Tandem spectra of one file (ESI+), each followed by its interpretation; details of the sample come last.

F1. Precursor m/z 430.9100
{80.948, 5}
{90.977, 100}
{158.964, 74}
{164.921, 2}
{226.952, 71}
Likely inorganic or metal-containing ion. Observed at 0.3 min.

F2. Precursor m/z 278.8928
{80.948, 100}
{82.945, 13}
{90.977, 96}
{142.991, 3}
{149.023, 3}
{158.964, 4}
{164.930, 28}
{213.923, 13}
Likely inorganic or metal-containing ion. Observed at 0.2 min.

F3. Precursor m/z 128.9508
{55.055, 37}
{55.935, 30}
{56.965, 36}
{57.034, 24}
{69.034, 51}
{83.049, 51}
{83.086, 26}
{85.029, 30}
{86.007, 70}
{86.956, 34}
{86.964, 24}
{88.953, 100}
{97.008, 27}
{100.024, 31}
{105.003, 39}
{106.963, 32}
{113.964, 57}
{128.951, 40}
Probably not a sample metabolite as such: iron adduct ion, FeC2H3NO2+. A better scan would help confirm this. Observed at 0.3 min.

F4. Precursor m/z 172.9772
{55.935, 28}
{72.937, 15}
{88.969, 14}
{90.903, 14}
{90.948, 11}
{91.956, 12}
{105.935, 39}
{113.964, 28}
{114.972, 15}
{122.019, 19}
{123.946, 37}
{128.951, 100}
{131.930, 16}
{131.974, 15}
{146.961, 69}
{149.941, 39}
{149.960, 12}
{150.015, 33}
Likely inorganic or metal-containing ion. Observed at 0.3 min.

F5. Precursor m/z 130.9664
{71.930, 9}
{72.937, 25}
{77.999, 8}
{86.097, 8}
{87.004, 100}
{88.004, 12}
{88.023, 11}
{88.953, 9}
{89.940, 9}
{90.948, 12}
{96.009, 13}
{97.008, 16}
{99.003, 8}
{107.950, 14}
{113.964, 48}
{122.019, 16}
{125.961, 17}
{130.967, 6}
Probably not a sample metabolite as such: iron adduct ion, FeC2H5NO2+. Observed at 0.1 min.

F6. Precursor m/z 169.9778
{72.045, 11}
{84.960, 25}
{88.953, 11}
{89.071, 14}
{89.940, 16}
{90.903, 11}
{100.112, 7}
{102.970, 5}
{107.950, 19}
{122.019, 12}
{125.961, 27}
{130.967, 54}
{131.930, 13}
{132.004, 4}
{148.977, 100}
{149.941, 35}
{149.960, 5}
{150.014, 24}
Likely inorganic or metal-containing ion. Observed at 0.1 min.

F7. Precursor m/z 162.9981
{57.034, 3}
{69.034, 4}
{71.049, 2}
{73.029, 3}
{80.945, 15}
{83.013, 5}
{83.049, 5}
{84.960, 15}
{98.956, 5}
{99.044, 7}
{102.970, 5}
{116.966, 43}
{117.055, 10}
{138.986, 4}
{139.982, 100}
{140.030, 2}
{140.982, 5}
Likely inorganic or metal-containing ion. A better scan would help confirm this. Observed at 0.1 min.

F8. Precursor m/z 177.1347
{58.066, 10} = C3H8N+ loss of C3H9N3O2
{91.054, 5}
{106.992, 2}
{118.086, 100} = C5H12NO2+ loss of CH5N3
{119.049, 21}
{119.090, 2}
{125.003, 6}
{128.951, 5}
{135.946, 2}
{146.962, 4}
Likely formula C6H16N4O2 ([M+H]+, ion C6H17N4O2+). A better scan would help confirm this. Observed at 0.3 min.
Structure candidates for C6H16N4O2 [M+H]+, most likely first: NC(N)=NCCNCC(O)CO (in silico) 0.14; 2-[(4S)-4-amino-5,5-dihydroxypentyl]guanidine, NC(N)=NCCCC(N)C(O)O 0.05; something else 0.81

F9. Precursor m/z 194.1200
{58.066, 17} = C3H8N+ loss of C8H8O2
{83.049, 1}
{87.044, 1}
{89.060, 11}
{107.049, 2}
{133.086, 2}
{135.044, 50} = C8H7O2+ loss of C3H9N
{136.048, 2}
{141.970, 1}
{142.978, 2}
{149.060, 1}
{170.972, 2}
{194.118, 100} = C11H16NO2+ precursor
Likely formula C11H15NO2 ([M+H]+, ion C11H16NO2+). Observed at 0.2 min.
Structure candidates for C11H15NO2 [M+H]+, most likely first: Butyl 4-aminobenzoate, CCCCOC(=O)c1ccc(N)cc1 0.20; pentyl pyridine-4-carboxylate, CCCCCOC(=O)c1ccncc1 0.04; something else 0.76

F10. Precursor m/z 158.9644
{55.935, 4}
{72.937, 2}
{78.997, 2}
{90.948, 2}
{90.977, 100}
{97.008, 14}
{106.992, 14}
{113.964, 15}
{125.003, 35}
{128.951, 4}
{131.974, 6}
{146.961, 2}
Likely inorganic or metal-containing ion. A better scan would help confirm this. Observed at 0.3 min.

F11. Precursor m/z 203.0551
{55.055, 10} = C4H7+ loss of C4H4O6
{60.045, 11}
{69.034, 29} = C4H5O+ loss of C4H6O5
{83.049, 66} = C5H7O+ loss of C3H4O5
{84.960, 44}
{85.028, 8} = C4H5O2+ loss of C4H6O4
{88.027, 5}
{93.034, 9} = C6H5O+ loss of C2H6O5
{102.970, 9}
{111.044, 100} = C6H7O2+ loss of C2H4O4
{126.055, 7}
{132.969, 7}
{139.039, 14} = C7H7O3+ loss of CH2O2 + H2O
{139.983, 14}
{143.996, 8}
{162.008, 25}
{163.002, 7}
Likely formula C8H10O6 ([M+H]+, ion C8H11O6+). Observed at 0.2 min.

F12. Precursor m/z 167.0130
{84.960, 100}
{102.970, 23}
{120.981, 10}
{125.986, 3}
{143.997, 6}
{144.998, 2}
Likely inorganic or metal-containing ion. Observed at 0.3 min.

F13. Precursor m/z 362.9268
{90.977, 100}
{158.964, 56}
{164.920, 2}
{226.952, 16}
Probably not a sample metabolite as such: salt cluster ion, C5H5O10Na6+. Observed at 0.3 min.

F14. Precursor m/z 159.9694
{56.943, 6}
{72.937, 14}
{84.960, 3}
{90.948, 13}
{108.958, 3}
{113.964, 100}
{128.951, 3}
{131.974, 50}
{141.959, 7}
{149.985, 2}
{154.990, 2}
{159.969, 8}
Likely inorganic or metal-containing ion. Observed at 0.3 min.

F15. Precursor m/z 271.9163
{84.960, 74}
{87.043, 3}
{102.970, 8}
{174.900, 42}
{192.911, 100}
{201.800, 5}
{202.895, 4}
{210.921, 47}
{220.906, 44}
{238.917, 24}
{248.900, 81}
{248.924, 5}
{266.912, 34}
Likely inorganic or metal-containing ion. Observed at 0.1 min.

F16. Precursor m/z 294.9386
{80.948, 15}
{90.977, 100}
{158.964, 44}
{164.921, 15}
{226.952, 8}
Likely inorganic or metal-containing ion. Observed at 0.3 min.

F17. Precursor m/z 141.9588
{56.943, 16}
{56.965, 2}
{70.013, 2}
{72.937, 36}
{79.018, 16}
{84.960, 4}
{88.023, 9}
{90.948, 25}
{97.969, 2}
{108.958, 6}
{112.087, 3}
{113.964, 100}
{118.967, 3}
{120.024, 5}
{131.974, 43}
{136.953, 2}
Likely inorganic or metal-containing ion. Observed at 0.3 min.

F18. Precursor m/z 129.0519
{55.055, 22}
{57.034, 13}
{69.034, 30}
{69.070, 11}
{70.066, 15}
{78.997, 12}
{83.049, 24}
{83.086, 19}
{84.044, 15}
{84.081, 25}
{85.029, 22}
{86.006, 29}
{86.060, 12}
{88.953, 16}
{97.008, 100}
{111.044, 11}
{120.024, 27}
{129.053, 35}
Small ions: 85.029 C4H5O2+, 84.044 C4H6NO+, 57.034 C3H5O+. Observed at 0.2 min.

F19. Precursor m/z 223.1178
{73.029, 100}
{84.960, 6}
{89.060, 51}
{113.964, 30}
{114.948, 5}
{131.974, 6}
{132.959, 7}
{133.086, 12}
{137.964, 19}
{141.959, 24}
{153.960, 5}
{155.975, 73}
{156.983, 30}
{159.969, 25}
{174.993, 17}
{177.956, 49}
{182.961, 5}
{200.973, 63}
[M+H]+ of C9H18O6; best candidate, uncertain: 2-[2-[2-(2-hydroxyethoxy)ethoxy]ethoxy]ethyl formate, O=COCCOCCOCCOCCO. Much of the strong signal is not assigned to this ion. Observed at 0.1 min.

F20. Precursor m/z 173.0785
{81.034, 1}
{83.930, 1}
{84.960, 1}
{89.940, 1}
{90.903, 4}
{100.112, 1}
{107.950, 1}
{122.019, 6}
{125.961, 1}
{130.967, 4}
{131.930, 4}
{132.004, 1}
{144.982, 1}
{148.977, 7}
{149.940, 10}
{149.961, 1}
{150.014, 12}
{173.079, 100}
Tentative composition C6H14NaO4+. A better scan would help confirm this. Observed at 0.2 min.

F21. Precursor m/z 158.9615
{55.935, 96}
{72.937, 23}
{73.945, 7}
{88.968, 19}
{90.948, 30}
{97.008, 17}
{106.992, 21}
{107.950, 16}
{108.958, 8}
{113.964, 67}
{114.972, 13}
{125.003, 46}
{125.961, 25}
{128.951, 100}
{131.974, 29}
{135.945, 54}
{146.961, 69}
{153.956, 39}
Likely inorganic or metal-containing ion. Observed at 0.1 min.

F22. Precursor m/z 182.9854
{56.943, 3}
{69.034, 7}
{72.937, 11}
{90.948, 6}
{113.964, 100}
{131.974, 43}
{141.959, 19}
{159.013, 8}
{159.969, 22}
Likely inorganic or metal-containing ion. Observed at 0.3 min.

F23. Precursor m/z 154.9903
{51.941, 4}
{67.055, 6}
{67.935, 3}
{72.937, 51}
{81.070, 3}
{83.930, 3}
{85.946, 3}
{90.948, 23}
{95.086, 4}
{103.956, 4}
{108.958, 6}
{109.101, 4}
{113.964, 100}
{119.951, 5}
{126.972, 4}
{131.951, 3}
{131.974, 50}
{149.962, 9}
Likely inorganic or metal-containing ion. Observed at 0.1 min.

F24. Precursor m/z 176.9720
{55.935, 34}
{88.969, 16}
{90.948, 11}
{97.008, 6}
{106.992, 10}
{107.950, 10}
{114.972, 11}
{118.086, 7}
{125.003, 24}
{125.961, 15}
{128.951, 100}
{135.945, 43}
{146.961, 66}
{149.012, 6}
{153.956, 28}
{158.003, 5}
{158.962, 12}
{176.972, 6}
Likely inorganic or metal-containing ion. Observed at 0.1 min.

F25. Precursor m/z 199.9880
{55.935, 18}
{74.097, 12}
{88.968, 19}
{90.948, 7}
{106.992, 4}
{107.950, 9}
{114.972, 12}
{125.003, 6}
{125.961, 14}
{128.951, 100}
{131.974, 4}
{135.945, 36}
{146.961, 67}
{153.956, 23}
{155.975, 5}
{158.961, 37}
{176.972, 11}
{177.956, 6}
Likely inorganic or metal-containing ion. Observed at 0.1 min.

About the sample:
Acquired on: Q Exactive
Preparation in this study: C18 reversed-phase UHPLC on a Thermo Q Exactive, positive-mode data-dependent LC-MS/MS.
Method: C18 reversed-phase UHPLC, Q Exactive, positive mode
Material: standard mix
Run type: standard
Dataset: EMP 500 Metabolomics
Repository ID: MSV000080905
